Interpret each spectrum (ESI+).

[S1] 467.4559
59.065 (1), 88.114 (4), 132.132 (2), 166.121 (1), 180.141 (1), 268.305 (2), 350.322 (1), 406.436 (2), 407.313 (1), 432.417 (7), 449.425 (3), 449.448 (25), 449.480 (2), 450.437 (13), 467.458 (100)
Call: Mass differences fit H2O to 449.448, H2O + NH3 to 432.417. Formula: undetermined. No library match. Elutes at 3.9 min.

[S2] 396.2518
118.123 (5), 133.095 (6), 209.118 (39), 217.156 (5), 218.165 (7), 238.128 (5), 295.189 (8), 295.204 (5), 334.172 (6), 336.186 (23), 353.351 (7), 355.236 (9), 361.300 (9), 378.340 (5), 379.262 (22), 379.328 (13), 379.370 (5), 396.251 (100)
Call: By mass alone: 118.123 C6H16NO+. Formula: undetermined. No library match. Elutes at 2.4 min.

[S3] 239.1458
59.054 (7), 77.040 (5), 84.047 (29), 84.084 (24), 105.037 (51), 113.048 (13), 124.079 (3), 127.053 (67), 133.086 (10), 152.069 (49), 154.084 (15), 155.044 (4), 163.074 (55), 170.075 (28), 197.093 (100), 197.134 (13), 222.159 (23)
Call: Mass differences fit C2H2O to 197.134. By mass alone: 77.040 C6H5+. Formula: undetermined. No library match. Elutes at 2.9 min.

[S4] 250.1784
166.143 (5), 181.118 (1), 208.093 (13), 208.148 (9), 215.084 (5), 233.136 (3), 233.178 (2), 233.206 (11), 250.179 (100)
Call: The ion is C13H25NNaO2+. Another ion of the same compound would help confirm this. Elutes at 3.1 min.

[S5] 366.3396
88.113 (100, C5H14N+), 279.089 (3), 306.314 (16, C21H40N+ (C2H4O2 lost)), 366.337 (31, C23H44NO2+ precursor)
Call: Ion formula probably C23H44NO2+. Elutes at 3.2 min.

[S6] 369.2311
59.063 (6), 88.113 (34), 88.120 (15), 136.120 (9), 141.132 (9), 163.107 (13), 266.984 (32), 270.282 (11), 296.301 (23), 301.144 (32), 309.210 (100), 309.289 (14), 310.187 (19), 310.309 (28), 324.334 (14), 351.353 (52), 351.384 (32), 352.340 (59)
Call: Mass differences fit C2H4O2 to 309.210. By mass alone: 163.107 C6H15N2O3+, 88.113 C5H14N+. Formula: undetermined. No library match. Elutes at 2.7 min.

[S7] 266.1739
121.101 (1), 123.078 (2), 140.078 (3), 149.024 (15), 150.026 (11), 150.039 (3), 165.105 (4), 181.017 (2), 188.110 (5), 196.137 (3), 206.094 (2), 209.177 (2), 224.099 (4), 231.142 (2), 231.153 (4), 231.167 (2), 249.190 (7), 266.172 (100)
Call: The ion is C13H25NNaO3+. Another ion of the same compound would help confirm this. Elutes at 3.0 min.

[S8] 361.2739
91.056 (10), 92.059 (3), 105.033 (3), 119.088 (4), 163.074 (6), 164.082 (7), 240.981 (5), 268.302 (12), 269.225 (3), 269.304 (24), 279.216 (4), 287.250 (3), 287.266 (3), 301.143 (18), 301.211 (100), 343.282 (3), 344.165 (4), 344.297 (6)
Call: Ion formula probably C23H37O3+. Another ion of the same compound would help confirm this. Elutes at 2.2 min.

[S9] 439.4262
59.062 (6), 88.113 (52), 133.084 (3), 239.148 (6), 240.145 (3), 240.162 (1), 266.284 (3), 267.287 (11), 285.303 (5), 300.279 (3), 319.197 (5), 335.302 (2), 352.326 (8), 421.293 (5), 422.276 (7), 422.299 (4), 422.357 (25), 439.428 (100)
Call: Ion formula probably C27H55N2O2+. Elutes at 2.1 min.

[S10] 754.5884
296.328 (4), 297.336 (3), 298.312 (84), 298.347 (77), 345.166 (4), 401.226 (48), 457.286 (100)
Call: Tentative formulas, best first: C47H81NO4P+ 0.11. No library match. Elutes at 3.7 min.

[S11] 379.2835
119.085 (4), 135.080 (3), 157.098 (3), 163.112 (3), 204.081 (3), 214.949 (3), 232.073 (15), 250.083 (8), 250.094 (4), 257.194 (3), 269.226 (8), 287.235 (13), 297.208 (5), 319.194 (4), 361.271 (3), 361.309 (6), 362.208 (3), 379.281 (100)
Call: Ion formula probably C23H39O4+. Elutes at 2.3 min.

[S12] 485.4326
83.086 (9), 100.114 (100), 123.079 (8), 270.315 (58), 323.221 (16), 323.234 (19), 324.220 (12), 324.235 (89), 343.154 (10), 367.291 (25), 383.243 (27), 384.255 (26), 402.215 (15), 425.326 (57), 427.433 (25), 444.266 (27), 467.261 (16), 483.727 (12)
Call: By mass alone: 83.086 C6H11+. Formula: undetermined. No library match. Elutes at 3.3 min.

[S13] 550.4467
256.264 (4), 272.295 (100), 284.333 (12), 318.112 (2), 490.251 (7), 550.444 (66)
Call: Tentative formulas, best first: C33H60NO5+ 0.66. Under C33H60NO5+: fragments: 284.333 C19H42N+, 272.295 C17H38NO+. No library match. Elutes at 4.0 min.

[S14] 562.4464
149.031 (2), 256.297 (2), 279.162 (6), 284.295 (100, C18H38NO+), 284.344 (6), 502.199 (4), 502.319 (3), 504.448 (2)
Call: Ion formula probably C32H61NNaO5+. Another ion of the same compound would help confirm this. Elutes at 3.1 min.

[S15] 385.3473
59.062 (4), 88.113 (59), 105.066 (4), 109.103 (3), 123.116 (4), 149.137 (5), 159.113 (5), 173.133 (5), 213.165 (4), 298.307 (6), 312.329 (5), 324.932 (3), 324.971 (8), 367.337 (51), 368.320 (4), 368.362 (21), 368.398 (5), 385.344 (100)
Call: Ion formula probably C27H45O+. Elutes at 3.8 min.

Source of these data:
Organism: Mus musculus
Sample: material: dorsal root ganglia; treatment: control diet; time: 24 weeks of age; strain: C57BL/6
Project: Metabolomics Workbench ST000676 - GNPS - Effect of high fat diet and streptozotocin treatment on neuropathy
